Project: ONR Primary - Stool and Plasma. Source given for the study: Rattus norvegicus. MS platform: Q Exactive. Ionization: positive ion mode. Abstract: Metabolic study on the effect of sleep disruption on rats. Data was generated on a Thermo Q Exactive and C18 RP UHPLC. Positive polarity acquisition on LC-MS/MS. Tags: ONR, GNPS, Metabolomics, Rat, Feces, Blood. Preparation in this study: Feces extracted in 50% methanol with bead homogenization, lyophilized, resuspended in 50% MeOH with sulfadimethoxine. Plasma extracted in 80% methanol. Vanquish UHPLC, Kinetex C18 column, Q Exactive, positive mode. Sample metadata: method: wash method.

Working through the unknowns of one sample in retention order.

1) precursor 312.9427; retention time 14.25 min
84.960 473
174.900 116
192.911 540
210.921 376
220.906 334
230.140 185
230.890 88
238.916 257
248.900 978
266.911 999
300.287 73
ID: Likely inorganic or metal-containing ion. Estimated probability 0.80.

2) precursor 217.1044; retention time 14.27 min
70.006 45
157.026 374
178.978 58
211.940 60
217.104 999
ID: Likely inorganic or metal-containing ion. This scan alone may not settle the call. Estimated probability 0.77.

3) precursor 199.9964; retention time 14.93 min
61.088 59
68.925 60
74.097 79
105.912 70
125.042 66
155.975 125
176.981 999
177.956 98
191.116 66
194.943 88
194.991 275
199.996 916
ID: Likely inorganic or metal-containing ion. Estimated probability 0.80.

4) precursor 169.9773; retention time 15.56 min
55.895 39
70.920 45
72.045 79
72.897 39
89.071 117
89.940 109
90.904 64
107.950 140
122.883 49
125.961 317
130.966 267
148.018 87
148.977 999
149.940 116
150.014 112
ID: Likely inorganic or metal-containing ion. Estimated probability 0.80.
